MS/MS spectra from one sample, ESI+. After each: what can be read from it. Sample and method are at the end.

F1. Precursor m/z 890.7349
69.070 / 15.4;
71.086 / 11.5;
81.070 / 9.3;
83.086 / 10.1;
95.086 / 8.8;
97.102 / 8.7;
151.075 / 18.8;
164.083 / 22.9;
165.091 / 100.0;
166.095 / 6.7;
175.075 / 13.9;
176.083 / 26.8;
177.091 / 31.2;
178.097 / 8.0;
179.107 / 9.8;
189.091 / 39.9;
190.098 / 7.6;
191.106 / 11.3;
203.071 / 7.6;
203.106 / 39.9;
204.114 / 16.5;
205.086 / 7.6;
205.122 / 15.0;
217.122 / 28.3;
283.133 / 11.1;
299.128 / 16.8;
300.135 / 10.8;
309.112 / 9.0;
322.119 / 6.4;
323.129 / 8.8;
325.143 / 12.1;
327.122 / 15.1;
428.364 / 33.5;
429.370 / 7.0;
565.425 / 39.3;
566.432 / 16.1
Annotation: Fragments with one fitting formula: 97.102 C7H13+, 95.086 C7H11+, 83.086 C6H11+, 81.070 C6H9+, 71.086 C5H11+, 69.070 C5H9+. No confident formula. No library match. It comes off at 10.3 min.

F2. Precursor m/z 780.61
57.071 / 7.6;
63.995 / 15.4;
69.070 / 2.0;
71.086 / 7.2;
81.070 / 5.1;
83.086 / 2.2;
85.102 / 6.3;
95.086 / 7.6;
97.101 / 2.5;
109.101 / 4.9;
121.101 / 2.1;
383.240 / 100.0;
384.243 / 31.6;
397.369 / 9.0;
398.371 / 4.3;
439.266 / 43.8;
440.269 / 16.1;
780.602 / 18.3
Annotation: Fragments with one fitting formula: 95.086 C7H11+, 85.102 C6H13+, 81.070 C6H9+, 71.086 C5H11+, 57.071 C4H9+. No confident formula. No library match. It comes off at 10.4 min.

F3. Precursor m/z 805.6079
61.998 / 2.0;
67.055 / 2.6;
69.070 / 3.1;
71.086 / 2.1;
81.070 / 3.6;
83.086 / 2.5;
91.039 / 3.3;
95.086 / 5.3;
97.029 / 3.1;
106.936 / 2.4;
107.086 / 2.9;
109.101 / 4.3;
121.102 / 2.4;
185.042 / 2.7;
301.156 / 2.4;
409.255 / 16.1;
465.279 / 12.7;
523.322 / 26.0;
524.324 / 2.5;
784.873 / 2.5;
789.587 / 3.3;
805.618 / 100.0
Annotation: Fragments with one fitting formula: 109.101 C8H13+, 107.086 C8H11+, 97.029 C5H5O2+, 95.086 C7H11+, 91.039 C3H7O3+, 83.086 C6H11+, 81.070 C6H9+, 71.086 C5H11+, 69.070 C5H9+, 67.055 C5H7+. No confident formula. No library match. It comes off at 10.5 min.

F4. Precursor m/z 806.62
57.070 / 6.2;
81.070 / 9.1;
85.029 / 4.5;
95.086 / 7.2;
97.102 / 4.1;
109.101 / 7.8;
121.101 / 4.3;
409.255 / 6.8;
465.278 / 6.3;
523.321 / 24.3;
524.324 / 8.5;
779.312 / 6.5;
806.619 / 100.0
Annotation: Fragments with one fitting formula: 109.101 C8H13+, 97.102 C7H13+, 95.086 C7H11+, 85.029 C4H5O2+, 81.070 C6H9+, 57.070 C4H9+. No confident formula. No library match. It comes off at 10.5 min.

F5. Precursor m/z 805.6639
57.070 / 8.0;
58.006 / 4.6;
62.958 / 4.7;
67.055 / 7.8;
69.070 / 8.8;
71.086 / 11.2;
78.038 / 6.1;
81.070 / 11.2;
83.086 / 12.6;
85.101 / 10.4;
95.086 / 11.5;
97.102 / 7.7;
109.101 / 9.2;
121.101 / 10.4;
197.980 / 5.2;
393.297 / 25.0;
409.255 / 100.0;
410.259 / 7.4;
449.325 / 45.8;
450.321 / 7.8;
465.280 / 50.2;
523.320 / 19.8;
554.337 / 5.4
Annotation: Fragments with one fitting formula: 109.101 C8H13+, 97.102 C7H13+, 95.086 C7H11+, 85.101 C6H13+, 83.086 C6H11+, 81.070 C6H9+, 71.086 C5H11+, 69.070 C5H9+, 67.055 C5H7+, 57.070 C4H9+. No confident formula. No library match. It comes off at 10.7 min.

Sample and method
Sample origin: Euphorbiaceae
Instrument: Q-Exactive Plus
Preparation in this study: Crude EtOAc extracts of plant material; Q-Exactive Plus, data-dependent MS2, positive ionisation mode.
Sample: method: Q-Exactive Plus, ddMS2, positive mode; extract: ethyl acetate; setting: New Caledonia; material: plant crude extract
Study: New Caledonian Euphorbiaceae part1
MassIVE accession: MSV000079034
